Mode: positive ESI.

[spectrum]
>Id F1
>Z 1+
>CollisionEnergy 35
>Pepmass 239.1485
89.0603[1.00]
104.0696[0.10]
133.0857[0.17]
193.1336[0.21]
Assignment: [M+H]+ of C10H22O6; best candidate, uncertain: pentaethylene glycol, OCCOCCOCCOCCOCCO. Confidence 0.54. Eluted at 1631 s.
Fragment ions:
  89.0603 = C4H9O2+
  133.0857 = C6H13O3+
Structure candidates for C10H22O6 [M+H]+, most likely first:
  pentaethylene glycol, OCCOCCOCCOCCOCCO (0.54)
  none of these (0.46)

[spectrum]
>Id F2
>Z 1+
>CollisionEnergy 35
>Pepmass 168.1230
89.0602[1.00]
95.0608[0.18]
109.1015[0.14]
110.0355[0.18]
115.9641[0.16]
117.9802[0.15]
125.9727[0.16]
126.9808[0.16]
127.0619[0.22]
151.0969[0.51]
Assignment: Tentative composition C6H18NO4+. The call may need more than this one scan. The spectrum may be mixed. Eluted at 1439 s.

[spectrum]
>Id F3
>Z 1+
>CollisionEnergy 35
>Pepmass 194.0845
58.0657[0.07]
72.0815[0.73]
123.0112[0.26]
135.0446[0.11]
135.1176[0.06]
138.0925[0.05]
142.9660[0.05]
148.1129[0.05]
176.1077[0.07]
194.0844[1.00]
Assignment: Tentative composition C7H16NO3S+. Confidence 0.77. Eluted at 1249 s.
Fragment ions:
  58.0657 = C3H8N+
  72.0815 = C4H10N+
  123.0112 = C3H7O3S+ (C4H9N lost)
  194.0844 = precursor

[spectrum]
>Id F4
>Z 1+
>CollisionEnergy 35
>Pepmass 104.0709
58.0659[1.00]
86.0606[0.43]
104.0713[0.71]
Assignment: Tentatively 3-aminoisobutanoic acid, CC(CN)C(=O)O or a related isomer (C4H9NO2, [M+H]+). Confidence 0.58. Eluted at 1243 s.
Fragment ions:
  58.0659 = C3H8N+ (CH2O2 lost)
  86.0606 = C4H8NO+ (H2O lost)
  104.0713 = precursor
Structure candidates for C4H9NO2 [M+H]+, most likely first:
  3-aminoisobutanoic acid, CC(CN)C(=O)O (0.35)
  none of these (0.65)

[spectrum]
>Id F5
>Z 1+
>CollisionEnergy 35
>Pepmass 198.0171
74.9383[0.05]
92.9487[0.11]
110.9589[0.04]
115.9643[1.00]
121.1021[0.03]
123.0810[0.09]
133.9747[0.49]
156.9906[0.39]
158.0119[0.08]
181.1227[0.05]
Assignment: Reads as inorganic or metal-containing ion. Confidence 0.80. The spectrum may be mixed. Eluted at 1502 s.

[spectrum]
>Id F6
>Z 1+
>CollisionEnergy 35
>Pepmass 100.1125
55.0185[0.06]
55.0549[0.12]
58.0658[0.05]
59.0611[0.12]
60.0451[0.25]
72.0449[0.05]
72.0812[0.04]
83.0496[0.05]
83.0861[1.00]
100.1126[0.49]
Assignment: Ion formula C6H14N+; adduct and structure open. This scan alone may not settle the call. Confidence 0.98. Eluted at 1305 s.
Fragment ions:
  55.0549 = C4H7+ (C2H7N lost)
  58.0658 = C3H8N+ (C3H6 lost)
  72.0812 = C4H10N+ (C2H4 lost)
  83.0861 = C6H11+ (NH3 lost)
  100.1126 = precursor

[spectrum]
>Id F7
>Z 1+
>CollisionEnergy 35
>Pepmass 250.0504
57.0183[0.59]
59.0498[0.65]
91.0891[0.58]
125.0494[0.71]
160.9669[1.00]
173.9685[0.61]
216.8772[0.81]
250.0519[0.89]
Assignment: Tentative composition C7H17KNO4S+. This ion alone may not settle the call. Eluted at 1185 s.

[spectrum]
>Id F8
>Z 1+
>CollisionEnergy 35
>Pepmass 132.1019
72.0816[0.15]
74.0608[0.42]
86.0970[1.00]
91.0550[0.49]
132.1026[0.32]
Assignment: Likely formula C6H13NO2 ([M+H]+, ion C6H14NO2+). Confidence 0.73. Eluted at 1595 s.
Fragment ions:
  72.0816 = C4H10N+ (C2H4O2 lost)
  74.0608 = C3H8NO+ (C3H6O lost)
  86.0970 = C5H12N+ (CH2O2 lost)
  132.1026 = precursor
Structure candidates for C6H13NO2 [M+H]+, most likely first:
  Leucine, CC(C)CC(N)C(=O)O (0.26)
  Isoleucine, CCC(C)C(N)C(=O)O (0.06)
  none of these (0.68)

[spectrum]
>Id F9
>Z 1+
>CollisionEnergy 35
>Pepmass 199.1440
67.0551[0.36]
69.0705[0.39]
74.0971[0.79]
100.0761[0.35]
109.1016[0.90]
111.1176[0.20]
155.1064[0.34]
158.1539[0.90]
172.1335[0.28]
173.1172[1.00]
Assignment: Ion formula C10H19N2O2+; adduct and structure open. Confidence 0.96. The spectrum may be mixed. Eluted at 1287 s.
Fragment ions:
  67.0551 = C5H7+
  69.0705 = C5H9+
  74.0971 = C4H12N+
  100.0761 = C5H10NO+ (C5H9NO lost)
  109.1016 = C8H13+ (C2H6N2O2 lost)
  111.1176 = C8H15+ (C2H4N2O2 lost)
  155.1064 = C9H15O2+ (CH4N2 lost)
  172.1335 = C9H18NO2+ (HCN lost)

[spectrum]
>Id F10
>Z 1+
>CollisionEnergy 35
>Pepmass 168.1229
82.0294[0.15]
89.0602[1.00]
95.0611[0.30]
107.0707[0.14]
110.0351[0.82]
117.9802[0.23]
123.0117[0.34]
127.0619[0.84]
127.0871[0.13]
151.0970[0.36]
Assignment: Tentatively Triethylene glycol, OCCOCCOCCO or a related isomer (C6H14O4, [M+NH4]+). The spectrum may be mixed. Eluted at 1508 s.

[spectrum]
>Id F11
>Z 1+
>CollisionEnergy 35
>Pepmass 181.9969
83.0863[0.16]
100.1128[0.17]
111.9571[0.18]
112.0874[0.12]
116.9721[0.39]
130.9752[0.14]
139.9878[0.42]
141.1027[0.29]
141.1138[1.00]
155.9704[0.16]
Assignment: Probably not a sample metabolite as such: nickel adduct ion, NiC4H9N2ONa+. Confidence 0.70. The spectrum may be mixed. Eluted at 1550 s.

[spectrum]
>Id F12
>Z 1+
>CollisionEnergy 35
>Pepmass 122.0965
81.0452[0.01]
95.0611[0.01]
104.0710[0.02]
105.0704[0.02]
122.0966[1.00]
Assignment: Tentative composition C8H12N+. Eluted at 1447 s.

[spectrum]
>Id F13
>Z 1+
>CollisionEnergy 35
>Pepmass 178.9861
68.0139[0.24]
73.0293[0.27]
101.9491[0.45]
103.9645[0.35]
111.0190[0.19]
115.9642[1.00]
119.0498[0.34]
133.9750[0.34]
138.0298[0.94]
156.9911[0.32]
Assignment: Reads as inorganic or metal-containing ion. Confidence 0.80. Eluted at 1591 s.

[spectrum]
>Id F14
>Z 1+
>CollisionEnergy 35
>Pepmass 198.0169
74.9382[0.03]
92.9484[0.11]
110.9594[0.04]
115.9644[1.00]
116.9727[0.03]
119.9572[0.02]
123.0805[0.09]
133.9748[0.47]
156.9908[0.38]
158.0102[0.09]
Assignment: Reads as inorganic or metal-containing ion. Confidence 0.80. The spectrum may be mixed. Eluted at 1455 s.

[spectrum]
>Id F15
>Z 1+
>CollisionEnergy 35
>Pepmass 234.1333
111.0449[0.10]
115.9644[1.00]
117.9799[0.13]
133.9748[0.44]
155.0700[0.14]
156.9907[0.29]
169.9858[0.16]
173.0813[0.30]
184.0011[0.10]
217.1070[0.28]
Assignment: Ion formula C10H20NO5+; adduct and structure open. This ion alone may not settle the call. Some main peaks are unassigned, so the spectrum may be mixed. Eluted at 1406 s.

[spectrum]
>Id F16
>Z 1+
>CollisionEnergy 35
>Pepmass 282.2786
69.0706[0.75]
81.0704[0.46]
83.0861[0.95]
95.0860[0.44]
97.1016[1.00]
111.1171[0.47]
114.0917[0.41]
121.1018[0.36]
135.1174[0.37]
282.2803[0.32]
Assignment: Likely formula C18H35NO ([M+H]+, ion C18H36NO+). Class: Fatty Acyls. Confidence 0.74. Eluted at 1671 s.
Fragment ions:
  69.0706 = C5H9+
  81.0704 = C6H9+
  83.0861 = C6H11+
  95.0860 = C7H11+
  97.1016 = C7H13+
  111.1171 = C8H15+
  114.0917 = C6H12NO+
  121.1018 = C9H13+
  135.1174 = C10H15+
  282.2803 = precursor

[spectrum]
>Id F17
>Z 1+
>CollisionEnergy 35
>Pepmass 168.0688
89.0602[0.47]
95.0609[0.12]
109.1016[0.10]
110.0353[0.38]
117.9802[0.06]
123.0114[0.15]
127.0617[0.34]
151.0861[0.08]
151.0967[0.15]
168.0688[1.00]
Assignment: Ion formula C5H14NO3S+; adduct and structure open. Possibly formed in the source. The spectrum may be mixed. Eluted at 1565 s.

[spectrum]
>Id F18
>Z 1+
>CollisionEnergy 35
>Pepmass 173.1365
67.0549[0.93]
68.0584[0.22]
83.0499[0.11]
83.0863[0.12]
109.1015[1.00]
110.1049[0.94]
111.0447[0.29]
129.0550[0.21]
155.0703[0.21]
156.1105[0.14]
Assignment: Ion formula C9H18NO2+; adduct and structure open. What was isolated is the M+1 isotope of that ion. Confidence 0.98. The spectrum may be mixed. Eluted at 1357 s.

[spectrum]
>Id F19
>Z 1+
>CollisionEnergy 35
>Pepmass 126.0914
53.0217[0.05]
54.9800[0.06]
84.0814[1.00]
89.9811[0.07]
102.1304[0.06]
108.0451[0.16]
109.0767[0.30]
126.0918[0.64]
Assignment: Tentative composition C7H12NO+. Confidence 0.85. The spectrum may be mixed. Eluted at 1288 s.
Fragment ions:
  84.0814 = C5H10N+ (C2H2O lost)
  126.0918 = precursor

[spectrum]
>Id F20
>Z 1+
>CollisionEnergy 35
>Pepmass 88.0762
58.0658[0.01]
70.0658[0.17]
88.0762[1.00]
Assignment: Likely formula C4H9NO ([M+H]+, ion C4H10NO+). This scan alone may not settle the call. Confidence 0.90. Eluted at 1528 s.
Fragment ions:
  70.0658 = C4H8N+ (H2O lost)
  88.0762 = precursor
Structure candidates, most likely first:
  2-(1-Aziridinyl)ethanol, OCCN1CC1 as [M+H]+ (0.16)
  Morpholine, C1COCCN1 as [M+H]+ (0.06)
  Diethanolamine, OCCNCCO as [M+H-H2O]+ (0.05)
  pyrrolidin-3-ol, OC1CCNC1 as [M+H]+ (0.03)
  none of these (0.70)

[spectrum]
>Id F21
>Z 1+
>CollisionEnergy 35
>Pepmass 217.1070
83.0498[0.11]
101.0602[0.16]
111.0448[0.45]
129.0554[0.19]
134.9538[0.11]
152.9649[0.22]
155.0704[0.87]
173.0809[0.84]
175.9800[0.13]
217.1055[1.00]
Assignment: Tentative composition C9H14N4NaO+. Class: Carboxylic acids and derivatives. Confidence 0.82. Eluted at 1659 s.
Fragment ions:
  83.0498 = C5H7O+
  173.0809 = C7H10N4Na+ (C2H4O lost)
  217.1055 = precursor

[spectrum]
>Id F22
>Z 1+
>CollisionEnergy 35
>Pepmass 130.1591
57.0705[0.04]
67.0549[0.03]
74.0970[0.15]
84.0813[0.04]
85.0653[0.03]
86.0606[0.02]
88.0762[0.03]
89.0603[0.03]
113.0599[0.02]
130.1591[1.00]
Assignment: Ion formula C8H20N+; adduct and structure open. Eluted at 1357 s.

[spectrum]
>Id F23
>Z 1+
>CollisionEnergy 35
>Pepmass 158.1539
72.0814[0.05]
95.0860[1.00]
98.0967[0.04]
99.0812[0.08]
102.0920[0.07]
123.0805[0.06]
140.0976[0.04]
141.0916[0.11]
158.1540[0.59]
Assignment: Tentative composition C9H20NO+. Confidence 0.88. The spectrum may be mixed. Eluted at 1196 s.
Fragment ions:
  72.0814 = C4H10N+ (C5H10O lost)
  95.0860 = C7H11+ (C2H9NO lost)
  98.0967 = C6H12N+ (C3H8O lost)
  99.0812 = C6H11O+ (C3H9N lost)
  102.0920 = C5H12NO+ (C4H8 lost)
  158.1540 = precursor

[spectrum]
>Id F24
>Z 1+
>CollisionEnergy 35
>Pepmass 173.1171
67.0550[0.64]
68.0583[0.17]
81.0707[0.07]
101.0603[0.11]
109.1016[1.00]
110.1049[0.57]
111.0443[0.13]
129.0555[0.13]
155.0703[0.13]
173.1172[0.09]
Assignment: Likely formula C9H16O3 ([M+H]+, ion C9H17O3+). Confidence 0.89. The spectrum may be mixed. Eluted at 1366 s.
Fragment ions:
  67.0550 = C5H7+
  81.0707 = C6H9+ (C3H8O3 lost)
  101.0603 = C5H9O2+ (C4H8O lost)
  109.1016 = C8H13+ (CH2O2 + H2O lost)
  111.0443 = C6H7O2+ (C3H10O lost)
  129.0555 = C6H9O3+ (C3H8 lost)
  173.1172 = precursor

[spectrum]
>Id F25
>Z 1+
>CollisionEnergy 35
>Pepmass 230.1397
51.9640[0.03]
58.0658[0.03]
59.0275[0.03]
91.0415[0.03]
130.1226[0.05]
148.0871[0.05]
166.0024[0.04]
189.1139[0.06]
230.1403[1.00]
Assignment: Tentative composition C12H16N5+. The call may need more than this one scan. Confidence 0.82. Eluted at 1500 s.
Fragment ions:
  58.0658 = C3H8N+
  148.0871 = C8H10N3+ (C4H6N2 lost)
  189.1139 = C10H13N4+ (C2H3N lost)
  230.1403 = precursor

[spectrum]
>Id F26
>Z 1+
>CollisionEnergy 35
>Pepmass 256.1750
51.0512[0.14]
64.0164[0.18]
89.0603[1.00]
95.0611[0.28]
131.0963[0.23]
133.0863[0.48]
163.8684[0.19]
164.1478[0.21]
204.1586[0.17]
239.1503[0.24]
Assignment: Tentative composition C10H26NO6+. This ion alone may not settle the call. Confidence 0.75. The spectrum may be mixed. Eluted at 1520 s.
Fragment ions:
  89.0603 = C4H9O2+
  133.0863 = C6H13O3+
  239.1503 = C10H23O6+ (NH3 lost)

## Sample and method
Sample metadata: blank or medium control
Accession: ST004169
